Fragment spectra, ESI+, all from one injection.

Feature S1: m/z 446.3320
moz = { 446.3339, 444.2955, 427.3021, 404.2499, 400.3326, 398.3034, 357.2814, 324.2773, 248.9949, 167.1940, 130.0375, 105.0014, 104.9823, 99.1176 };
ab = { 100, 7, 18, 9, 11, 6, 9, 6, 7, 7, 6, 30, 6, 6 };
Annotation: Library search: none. No confident formula. Fragments with one fitting formula: 99.1176 C7H15+. Eluted at 6.5 min.

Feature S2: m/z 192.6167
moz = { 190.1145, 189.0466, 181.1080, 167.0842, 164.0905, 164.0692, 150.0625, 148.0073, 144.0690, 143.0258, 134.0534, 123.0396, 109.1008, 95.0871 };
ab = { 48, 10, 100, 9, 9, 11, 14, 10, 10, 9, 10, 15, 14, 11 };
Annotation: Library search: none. No confident formula. Eluted at 6.6 min.

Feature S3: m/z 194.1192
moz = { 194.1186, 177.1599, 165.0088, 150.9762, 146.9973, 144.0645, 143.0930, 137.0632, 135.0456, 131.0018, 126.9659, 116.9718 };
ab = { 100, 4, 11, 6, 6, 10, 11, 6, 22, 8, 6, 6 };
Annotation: Best ion formula, uncertain: C11H16NO2+. A better scan would help confirm this. Eluted at 6.7 min.

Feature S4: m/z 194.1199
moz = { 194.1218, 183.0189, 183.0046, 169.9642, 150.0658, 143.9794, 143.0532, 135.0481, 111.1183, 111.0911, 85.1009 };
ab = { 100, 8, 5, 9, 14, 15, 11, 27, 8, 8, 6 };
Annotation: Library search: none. No confident formula. Mass differences fit C3H9N to 135.0481. Fragments with one fitting formula: 111.1183 C8H15+, 85.1009 C6H13+. Eluted at 6.8 min.

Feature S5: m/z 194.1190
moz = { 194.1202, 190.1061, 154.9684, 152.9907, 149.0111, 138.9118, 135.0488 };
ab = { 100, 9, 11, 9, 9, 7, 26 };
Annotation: Best ion formula, uncertain: C11H16NO2+. A better scan would help confirm this. Eluted at 6.9 min.

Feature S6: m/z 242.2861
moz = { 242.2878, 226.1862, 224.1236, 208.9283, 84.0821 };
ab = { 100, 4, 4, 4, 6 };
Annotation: Best ion formula, uncertain: C16H36N+. Eluted at 6.9 min.

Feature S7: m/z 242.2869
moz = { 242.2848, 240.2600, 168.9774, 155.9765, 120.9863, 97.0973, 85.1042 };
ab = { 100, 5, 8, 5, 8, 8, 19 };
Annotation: Ion formula C16H36N+; adduct and structure open. A better scan would help confirm this. Eluted at 7.0 min.

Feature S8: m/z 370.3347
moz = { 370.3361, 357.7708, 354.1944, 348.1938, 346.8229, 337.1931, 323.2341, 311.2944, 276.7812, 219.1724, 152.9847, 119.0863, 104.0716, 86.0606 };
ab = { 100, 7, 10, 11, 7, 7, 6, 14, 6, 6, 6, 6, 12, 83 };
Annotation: Best ion formula, uncertain: C22H44NO3+. Eluted at 7.0 min.
Annotated peaks: 370.3361 = C22H44NO3+ (precursor) | 311.2944 = C20H39O2+ (C2H5NO lost) | 119.0863 = C9H11+ | 104.0716 = C4H10NO2+ | 86.0606 = C4H8NO+

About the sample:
Source: Mus musculus
MS platform: maXis
Preparation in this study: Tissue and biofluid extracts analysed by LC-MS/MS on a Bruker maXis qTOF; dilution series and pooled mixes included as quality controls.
Material: brain
Treatment: poly I:C, Streptococcus
Dataset: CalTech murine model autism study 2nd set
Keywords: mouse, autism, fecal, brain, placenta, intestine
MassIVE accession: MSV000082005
